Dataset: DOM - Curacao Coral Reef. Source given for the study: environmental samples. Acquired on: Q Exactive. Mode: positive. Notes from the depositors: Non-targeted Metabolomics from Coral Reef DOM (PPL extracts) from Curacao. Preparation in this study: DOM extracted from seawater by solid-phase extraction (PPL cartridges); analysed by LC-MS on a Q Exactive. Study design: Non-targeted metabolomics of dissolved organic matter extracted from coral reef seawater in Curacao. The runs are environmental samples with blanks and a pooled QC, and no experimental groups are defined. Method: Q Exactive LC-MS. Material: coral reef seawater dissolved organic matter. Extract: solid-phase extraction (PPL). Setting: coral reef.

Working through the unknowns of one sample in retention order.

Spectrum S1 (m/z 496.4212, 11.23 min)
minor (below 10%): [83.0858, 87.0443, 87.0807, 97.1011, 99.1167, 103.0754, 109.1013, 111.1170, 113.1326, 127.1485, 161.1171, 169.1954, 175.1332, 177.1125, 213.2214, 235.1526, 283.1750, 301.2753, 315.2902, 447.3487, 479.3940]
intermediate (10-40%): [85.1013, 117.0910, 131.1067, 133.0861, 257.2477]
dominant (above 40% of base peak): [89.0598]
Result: Tentatively 3,6,9,12,15,18-Hexaoxadotriacontan-1-ol, CCCCCCCCCCCCCCOCCOCCOCCOCCOCCOCCO or a related isomer (C26H54O7, [M+NH4]+).
Annotated peaks: m/z 83.0858 C6H11+ | m/z 85.1013 C6H13+ | m/z 87.0443 C4H7O2+ | m/z 97.1011 C7H13+ | m/z 111.1170 C8H15+ | m/z 117.0910 C6H13O2+ | m/z 131.1067 C7H15O2+ | m/z 257.2477 C16H33O2+ | m/z 479.3940 C26H55O7+ loss of NH3
Ranked candidates for C26H54O7 [M+NH4]+: 3,6,9,12,15,18-Hexaoxadotriacontan-1-ol, CCCCCCCCCCCCCCOCCOCCOCCOCCOCCOCCO (0.29) | CCCCCCCCCCCCOCCOCCOCCOCCOCC(C)OCC(C)O (in silico) (0.04) | other (0.67)

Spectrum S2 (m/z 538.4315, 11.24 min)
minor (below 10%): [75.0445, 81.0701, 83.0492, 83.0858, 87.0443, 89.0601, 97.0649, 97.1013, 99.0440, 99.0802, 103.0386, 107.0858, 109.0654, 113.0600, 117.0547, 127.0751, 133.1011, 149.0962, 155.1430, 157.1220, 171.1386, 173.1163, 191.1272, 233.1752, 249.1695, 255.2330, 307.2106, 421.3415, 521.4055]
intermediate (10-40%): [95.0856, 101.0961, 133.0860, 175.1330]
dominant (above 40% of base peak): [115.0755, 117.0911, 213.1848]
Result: Best ion formula, uncertain: C28H60NO8+. This spectrum alone may not be enough to confirm it.
Annotated peaks: m/z 75.0445 C3H7O2+ | m/z 81.0701 C6H9+ | m/z 83.0492 C5H7O+ | m/z 83.0858 C6H11+ | m/z 87.0443 C4H7O2+ | m/z 95.0856 C7H11+ | m/z 97.0649 C6H9O+ | m/z 97.1013 C7H13+ | m/z 99.0440 C5H7O2+ | m/z 99.0802 C6H11O+ | m/z 101.0961 C6H13O+ | m/z 103.0386 C4H7O3+ | m/z 107.0858 C8H11+ | m/z 109.0654 C7H9O+ | m/z 113.0600 C6H9O2+ | m/z 115.0755 C6H11O2+ | m/z 117.0547 C5H9O3+ | m/z 117.0911 C6H13O2+ | m/z 127.0751 C7H11O2+ | m/z 133.1011 C10H13+ | m/z 149.0962 C10H13O+ | m/z 155.1430 C10H19O+ | m/z 157.1220 C9H17O2+ | m/z 171.1386 C10H19O2+ | m/z 173.1163 C9H17O3+ | m/z 175.1330 C9H19O3+ | m/z 191.1272 C9H19O4+ | m/z 213.1848 C13H25O2+ | m/z 233.1752 C12H25O4+ | m/z 249.1695 C12H25O5+ | m/z 307.2106 C15H31O6+ | m/z 521.4055 C28H57O8+ loss of NH3
Ranked candidates for C28H56O8 [M+NH4]+: CCCCCCCCCCCCCCCOCCOCCOCCOCCOCCOCC(=O)OC (0.21) | other (0.79)

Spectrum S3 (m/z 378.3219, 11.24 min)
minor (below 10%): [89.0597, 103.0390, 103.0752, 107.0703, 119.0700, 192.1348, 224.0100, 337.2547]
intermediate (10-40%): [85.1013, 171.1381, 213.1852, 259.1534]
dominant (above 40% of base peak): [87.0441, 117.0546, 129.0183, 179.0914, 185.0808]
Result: Small ions: 171.1381 C10H19O2+, 129.0183 C5H5O4+, 119.0700 C5H11O3+, 117.0546 C5H9O3+, 107.0703 C4H11O3+, 103.0752 C5H11O2+, 103.0390 C4H7O3+, 89.0597 C4H9O2+, 87.0441 C4H7O2+, 85.1013 C6H13+. Formula: undetermined. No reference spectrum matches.

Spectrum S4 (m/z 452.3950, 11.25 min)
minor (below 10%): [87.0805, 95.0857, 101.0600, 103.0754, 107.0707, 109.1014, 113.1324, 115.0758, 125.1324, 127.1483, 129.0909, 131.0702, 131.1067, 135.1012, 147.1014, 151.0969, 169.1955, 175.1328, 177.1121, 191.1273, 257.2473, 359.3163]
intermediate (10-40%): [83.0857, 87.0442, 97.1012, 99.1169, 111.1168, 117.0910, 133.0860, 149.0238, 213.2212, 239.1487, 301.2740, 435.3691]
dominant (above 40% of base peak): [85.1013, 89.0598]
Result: Tentatively CCCCCCCCCCCCCCOCCOCCOCCOCCOCCO or a related isomer (C24H50O6, [M+NH4]+).
Annotated peaks: m/z 83.0857 C6H11+ | m/z 85.1013 C6H13+ | m/z 87.0442 C4H7O2+ | m/z 87.0805 C5H11O+ | m/z 97.1012 C7H13+ | m/z 99.1169 C7H15+ | m/z 103.0754 C5H11O2+ | m/z 111.1168 C8H15+ | m/z 113.1324 C8H17+ | m/z 117.0910 C6H13O2+ | m/z 131.1067 C7H15O2+ | m/z 169.1955 C12H25+ | m/z 175.1328 C9H19O3+ | m/z 191.1273 C9H19O4+ | m/z 213.2212 C14H29O+ | m/z 239.1487 C10H23O6+ | m/z 435.3691 C24H51O6+ loss of NH3

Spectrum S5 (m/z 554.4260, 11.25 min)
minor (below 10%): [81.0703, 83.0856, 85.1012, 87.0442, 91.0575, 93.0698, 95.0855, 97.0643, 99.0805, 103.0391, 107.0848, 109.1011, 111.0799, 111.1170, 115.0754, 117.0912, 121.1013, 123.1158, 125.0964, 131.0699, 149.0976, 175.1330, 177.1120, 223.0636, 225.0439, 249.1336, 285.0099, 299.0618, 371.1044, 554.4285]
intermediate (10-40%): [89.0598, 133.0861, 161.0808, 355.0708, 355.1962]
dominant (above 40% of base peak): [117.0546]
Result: Likely CCCCCCCCCCCCCOCCOCCOCCOCCOCCOCCOCC(=O)OC or a close isomer (C28H56O9, [M+NH4]+).
Annotated peaks: m/z 81.0703 C6H9+ | m/z 85.1012 C6H13+ | m/z 87.0442 C4H7O2+ | m/z 89.0598 C4H9O2+ | m/z 95.0855 C7H11+ | m/z 103.0391 C4H7O3+ | m/z 109.1011 C8H13+ | m/z 115.0754 C6H11O2+ | m/z 117.0546 C5H9O3+ | m/z 117.0912 C6H13O2+ | m/z 133.0861 C6H13O3+ | m/z 161.0808 C7H13O4+ | m/z 177.1120 C8H17O4+ | m/z 355.1962 C15H31O9+ | m/z 554.4285 C28H60NO9+ (precursor)
Ranked candidates for C28H56O9 [M+NH4]+: CCCCCCCCCCCCCOCCOCCOCCOCCOCCOCCOCC(=O)OC (0.70) | other (0.30)

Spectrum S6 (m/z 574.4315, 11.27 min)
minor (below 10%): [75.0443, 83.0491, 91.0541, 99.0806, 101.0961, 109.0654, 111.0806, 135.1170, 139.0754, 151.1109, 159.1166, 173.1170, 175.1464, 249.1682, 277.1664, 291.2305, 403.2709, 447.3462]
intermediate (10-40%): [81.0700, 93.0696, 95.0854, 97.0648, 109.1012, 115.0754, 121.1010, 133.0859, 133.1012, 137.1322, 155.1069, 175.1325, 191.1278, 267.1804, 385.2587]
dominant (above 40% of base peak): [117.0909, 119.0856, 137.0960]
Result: Ion C31H60NO8+, likely [M+NH4]+ of C31H56O8; structure open.
Annotated peaks: m/z 75.0443 C3H7O2+ | m/z 81.0700 C6H9+ | m/z 83.0491 C5H7O+ | m/z 91.0541 C7H7+ | m/z 93.0696 C7H9+ | m/z 95.0854 C7H11+ | m/z 97.0648 C6H9O+ | m/z 99.0806 C6H11O+ | m/z 101.0961 C6H13O+ | m/z 109.0654 C7H9O+ | m/z 109.1012 C8H13+ | m/z 111.0806 C7H11O+ | m/z 115.0754 C6H11O2+ | m/z 117.0909 C6H13O2+ | m/z 119.0856 C9H11+ | m/z 121.1010 C9H13+ | m/z 133.1012 C10H13+ | m/z 135.1170 C10H15+ | m/z 137.0960 C9H13O+ | m/z 137.1322 C10H17+ | m/z 139.0754 C8H11O2+ | m/z 151.1109 C10H15O+ | m/z 155.1069 C9H15O2+ | m/z 159.1166 C12H15+ | m/z 173.1170 C9H17O3+ | m/z 175.1325 C9H19O3+ | m/z 191.1278 C9H19O4+ | m/z 267.1804 C12H27O6+ | m/z 385.2587 C21H37O6+ | m/z 447.3462 C28H47O4+

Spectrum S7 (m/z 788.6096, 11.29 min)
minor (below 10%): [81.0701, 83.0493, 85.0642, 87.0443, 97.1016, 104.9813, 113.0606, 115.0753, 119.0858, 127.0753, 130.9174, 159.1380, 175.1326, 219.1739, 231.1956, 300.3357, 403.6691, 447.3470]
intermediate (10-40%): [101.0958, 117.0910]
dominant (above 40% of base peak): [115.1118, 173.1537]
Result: Ion C40H86NO13+, likely [M+NH4]+ of C40H82O13; structure open.
Annotated peaks: m/z 83.0493 C5H7O+ | m/z 87.0443 C4H7O2+ | m/z 101.0958 C6H13O+ | m/z 115.0753 C6H11O2+ | m/z 115.1118 C7H15O+ | m/z 117.0910 C6H13O2+ | m/z 127.0753 C7H11O2+ | m/z 173.1537 C10H21O2+ | m/z 175.1326 C9H19O3+ | m/z 231.1956 C13H27O3+
Ranked candidates for C40H82O13 [M+NH4]+: CCCCOCC(C)OCC(C)OCC(C)OCC(C)OCC(C)OCC(C)OCC(C)OCC(C)OCC(C)OCC(C)OCC(C)OCC(C)O (0.49) | CCCCOC(C)COC(C)COC(C)COC(C)COC(C)COC(C)COC(C)COC(C)COC(C)COC(C)COC(C)COC(C)CO (0.15) | other (0.36)

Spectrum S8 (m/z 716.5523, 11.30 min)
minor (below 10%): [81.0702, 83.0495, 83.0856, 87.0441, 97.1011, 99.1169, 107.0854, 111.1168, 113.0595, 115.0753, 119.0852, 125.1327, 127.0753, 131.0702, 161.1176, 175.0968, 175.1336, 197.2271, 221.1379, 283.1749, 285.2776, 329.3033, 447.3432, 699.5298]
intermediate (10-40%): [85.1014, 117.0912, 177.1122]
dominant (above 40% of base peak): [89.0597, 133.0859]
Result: Tentatively CCCCCCCCCCCCCCOCCOCCOCCOCCOCCOCCOCCOCCOCCOCCOCCO or a related isomer (C36H74O12, [M+NH4]+). Class: Organooxygen compounds.
Annotated peaks: m/z 83.0495 C5H7O+ | m/z 83.0856 C6H11+ | m/z 85.1014 C6H13+ | m/z 87.0441 C4H7O2+ | m/z 89.0597 C4H9O2+ | m/z 97.1011 C7H13+ | m/z 111.1168 C8H15+ | m/z 115.0753 C6H11O2+ | m/z 117.0912 C6H13O2+ | m/z 133.0859 C6H13O3+ | m/z 177.1122 C8H17O4+
Ranked candidates for C36H74O12 [M+NH4]+: CCCCCCCCCCCCCCOCCOCCOCCOCCOCCOCCOCCOCCOCCOCCOCCO (0.69) | other (0.31)

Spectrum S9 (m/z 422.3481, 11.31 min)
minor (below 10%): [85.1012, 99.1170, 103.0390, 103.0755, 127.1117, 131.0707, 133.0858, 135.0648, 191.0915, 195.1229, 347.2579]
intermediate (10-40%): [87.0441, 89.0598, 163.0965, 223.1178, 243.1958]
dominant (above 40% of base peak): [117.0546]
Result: Tentatively methyl 2-[2-[2-(2-tridecoxyethoxy)ethoxy]ethoxy]acetate, CCCCCCCCCCCCCOCCOCCOCCOCC(=O)OC or a related isomer (C22H44O6, [M+NH4]+). Class: Carboxylic acids and derivatives.
Annotated peaks: m/z 85.1012 C6H13+ | m/z 87.0441 C4H7O2+ | m/z 99.1170 C7H15+ | m/z 103.0390 C4H7O3+ | m/z 117.0546 C5H9O3+ | m/z 131.0707 C6H11O3+ | m/z 135.0648 C5H11O4+ | m/z 163.0965 C7H15O4+ | m/z 223.1178 C9H19O6+
Ranked candidates for C22H44O6 [M+NH4]+: methyl 2-[2-[2-(2-tridecoxyethoxy)ethoxy]ethoxy]acetate, CCCCCCCCCCCCCOCCOCCOCCOCC(=O)OC (0.60) | other (0.40)

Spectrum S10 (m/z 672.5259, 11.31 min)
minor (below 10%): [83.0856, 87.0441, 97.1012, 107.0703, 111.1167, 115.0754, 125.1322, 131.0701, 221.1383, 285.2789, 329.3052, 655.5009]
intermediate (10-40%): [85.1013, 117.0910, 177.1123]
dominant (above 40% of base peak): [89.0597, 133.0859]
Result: Tentatively CCCCCCCCCCCCCCOCCOCCOCCOCCOCCOCCOCCOCCOCCOCCO or a related isomer (C34H70O11, [M+NH4]+).
Annotated peaks: m/z 83.0856 C6H11+ | m/z 85.1013 C6H13+ | m/z 87.0441 C4H7O2+ | m/z 89.0597 C4H9O2+ | m/z 117.0910 C6H13O2+ | m/z 133.0859 C6H13O3+ | m/z 177.1123 C8H17O4+ | m/z 285.2789 C18H37O2+ | m/z 655.5009 C34H71O11+ loss of NH3
Ranked candidates for C34H70O11 [M+NH4]+: CCCCCCCCCCCCCCOCCOCCOCCOCCOCCOCCOCCOCCOCCOCCO (0.56) | other (0.44)

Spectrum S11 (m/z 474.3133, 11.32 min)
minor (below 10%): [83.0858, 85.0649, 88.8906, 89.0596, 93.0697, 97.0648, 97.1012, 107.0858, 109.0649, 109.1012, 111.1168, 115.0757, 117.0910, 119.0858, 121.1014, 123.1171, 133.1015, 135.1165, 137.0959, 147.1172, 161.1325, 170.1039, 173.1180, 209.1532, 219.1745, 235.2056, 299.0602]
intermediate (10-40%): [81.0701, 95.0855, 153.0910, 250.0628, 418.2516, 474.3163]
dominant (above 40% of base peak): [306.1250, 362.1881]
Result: Best ion formula, uncertain: C28H45NO3P+. Class: Benzene and substituted derivatives.
Annotated peaks: m/z 81.0701 C6H9+ | m/z 83.0858 C6H11+ | m/z 95.0855 C7H11+ | m/z 97.1012 C7H13+ | m/z 107.0858 C8H11+ | m/z 109.1012 C8H13+ | m/z 111.1168 C8H15+ | m/z 121.1014 C9H13+ | m/z 133.1015 C10H13+ | m/z 135.1165 C10H15+ | m/z 161.1325 C12H17+ | m/z 250.0628 C12H13NO3P+ | m/z 306.1250 C16H21NO3P+ | m/z 362.1881 C20H29NO3P+ | m/z 418.2516 C24H37NO3P+ loss of C4H8 | m/z 474.3163 C28H45NO3P+ (precursor)
Ranked candidates for C28H44NO3P [M+H]+: CC(C)(C)c1ccc(OP(N)(=O)Oc2ccc(C(C)(C)C)cc2C(C)(C)C)c(C(C)(C)C)c1 (in silico) (0.18) | other (0.82)

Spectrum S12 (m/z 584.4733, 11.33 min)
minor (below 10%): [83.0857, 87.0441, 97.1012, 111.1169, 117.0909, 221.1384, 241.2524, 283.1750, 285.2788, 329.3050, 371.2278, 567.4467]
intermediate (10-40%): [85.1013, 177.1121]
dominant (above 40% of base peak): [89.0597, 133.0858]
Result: Tentatively CCCCCCCCCCCCCCOCCOCCOCCOCCOCCOCCOCCOCCO or a related isomer (C30H62O9, [M+NH4]+).
Annotated peaks: m/z 83.0857 C6H11+ | m/z 85.1013 C6H13+ | m/z 87.0441 C4H7O2+ | m/z 89.0597 C4H9O2+ | m/z 97.1012 C7H13+ | m/z 117.0909 C6H13O2+ | m/z 133.0858 C6H13O3+ | m/z 177.1121 C8H17O4+ | m/z 285.2788 C18H37O2+ | m/z 567.4467 C30H63O9+ loss of NH3
Ranked candidates for C30H62O9 [M+NH4]+: CCCCCCCCCCCCCCOCCOCCOCCOCCOCCOCCOCCOCCO (0.65) | other (0.35)

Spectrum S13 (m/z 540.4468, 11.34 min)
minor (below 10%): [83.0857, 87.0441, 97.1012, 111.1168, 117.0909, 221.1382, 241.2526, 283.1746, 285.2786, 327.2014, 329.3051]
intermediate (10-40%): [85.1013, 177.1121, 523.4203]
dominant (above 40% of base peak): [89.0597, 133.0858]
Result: Tentatively CCCCCCCCCCCCCCOCCOCCOCCOCCOCCOCCOCCO or a related isomer (C28H58O8, [M+NH4]+). Class: Organooxygen compounds.
Annotated peaks: m/z 85.1013 C6H13+ | m/z 97.1012 C7H13+ | m/z 117.0909 C6H13O2+ | m/z 285.2786 C18H37O2+ | m/z 327.2014 C14H31O8+ | m/z 523.4203 C28H59O8+ loss of NH3
Ranked candidates for C28H58O8 [M+NH4]+: CCCCCCCCCCCCCCOCCOCCOCCOCCOCCOCCOCCO (0.53) | other (0.47)

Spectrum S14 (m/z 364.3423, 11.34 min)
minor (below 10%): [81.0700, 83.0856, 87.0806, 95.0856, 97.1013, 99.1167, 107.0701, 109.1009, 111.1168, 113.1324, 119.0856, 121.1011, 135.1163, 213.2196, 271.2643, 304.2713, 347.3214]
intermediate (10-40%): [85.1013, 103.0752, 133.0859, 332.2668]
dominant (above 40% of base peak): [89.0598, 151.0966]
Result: Tentatively 2-[2-(2-tetradecoxyethoxy)ethoxy]ethanol, CCCCCCCCCCCCCCOCCOCCOCCO or a related isomer (C20H42O4, [M+NH4]+).
Annotated peaks: m/z 81.0700 C6H9+ | m/z 83.0856 C6H11+ | m/z 85.1013 C6H13+ | m/z 87.0806 C5H11O+ | m/z 95.0856 C7H11+ | m/z 97.1013 C7H13+ | m/z 103.0752 C5H11O2+ | m/z 107.0701 C4H11O3+ | m/z 151.0966 C6H15O4+
Ranked candidates for C20H42O4 [M+NH4]+: 2-[2-(2-tetradecoxyethoxy)ethoxy]ethanol, CCCCCCCCCCCCCCOCCOCCOCCO (0.59) | other (0.41)

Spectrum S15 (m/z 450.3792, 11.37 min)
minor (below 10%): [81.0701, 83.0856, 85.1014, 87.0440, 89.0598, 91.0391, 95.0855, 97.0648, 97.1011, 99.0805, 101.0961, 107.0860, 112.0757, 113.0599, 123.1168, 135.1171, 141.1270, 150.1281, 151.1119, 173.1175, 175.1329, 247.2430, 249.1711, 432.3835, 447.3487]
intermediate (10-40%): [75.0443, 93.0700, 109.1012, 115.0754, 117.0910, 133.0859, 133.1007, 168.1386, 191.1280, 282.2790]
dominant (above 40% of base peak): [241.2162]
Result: Ion C24H52NO6+, likely [M+NH4]+ of C24H48O6; structure open.
Annotated peaks: m/z 75.0443 C3H7O2+ | m/z 81.0701 C6H9+ | m/z 83.0856 C6H11+ | m/z 85.1014 C6H13+ | m/z 87.0440 C4H7O2+ | m/z 91.0391 C3H7O3+ | m/z 93.0700 C7H9+ | m/z 95.0855 C7H11+ | m/z 97.0648 C6H9O+ | m/z 97.1011 C7H13+ | m/z 99.0805 C6H11O+ | m/z 101.0961 C6H13O+ | m/z 107.0860 C8H11+ | m/z 109.1012 C8H13+ | m/z 113.0599 C6H9O2+ | m/z 115.0754 C6H11O2+ | m/z 117.0910 C6H13O2+ | m/z 133.1007 C10H13+ | m/z 141.1270 C9H17O+ | m/z 151.1119 C10H15O+ | m/z 168.1386 C10H18NO+ | m/z 173.1175 C9H17O3+ | m/z 175.1329 C9H19O3+ | m/z 191.1280 C9H19O4+ | m/z 241.2162 C15H29O2+

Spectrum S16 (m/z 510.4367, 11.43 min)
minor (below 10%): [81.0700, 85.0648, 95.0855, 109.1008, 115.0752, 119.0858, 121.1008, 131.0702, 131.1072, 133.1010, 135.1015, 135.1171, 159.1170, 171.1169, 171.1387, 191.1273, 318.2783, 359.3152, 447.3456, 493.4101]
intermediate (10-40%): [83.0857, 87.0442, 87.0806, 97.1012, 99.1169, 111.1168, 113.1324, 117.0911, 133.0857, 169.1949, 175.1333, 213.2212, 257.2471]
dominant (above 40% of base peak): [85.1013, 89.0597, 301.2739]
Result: Tentatively CCCCCCCCCCCCCCCOCCOCCOCCOCCOCCOCCO or a related isomer (C27H56O7, [M+NH4]+). Class: Organooxygen compounds.
Annotated peaks: m/z 81.0700 C6H9+ | m/z 83.0857 C6H11+ | m/z 85.0648 C5H9O+ | m/z 85.1013 C6H13+ | m/z 87.0442 C4H7O2+ | m/z 87.0806 C5H11O+ | m/z 95.0855 C7H11+ | m/z 97.1012 C7H13+ | m/z 99.1169 C7H15+ | m/z 109.1008 C8H13+ | m/z 111.1168 C8H15+ | m/z 113.1324 C8H17+ | m/z 115.0752 C6H11O2+ | m/z 117.0911 C6H13O2+ | m/z 119.0858 C9H11+ | m/z 121.1008 C9H13+ | m/z 131.0702 C6H11O3+ | m/z 131.1072 C7H15O2+ | m/z 133.1010 C10H13+ | m/z 135.1015 C6H15O3+ | m/z 135.1171 C10H15+ | m/z 169.1949 C12H25+ | m/z 171.1387 C10H19O2+ | m/z 175.1333 C9H19O3+ | m/z 191.1273 C9H19O4+ | m/z 213.2212 C14H29O+ | m/z 257.2471 C16H33O2+ | m/z 493.4101 C27H57O7+ loss of NH3
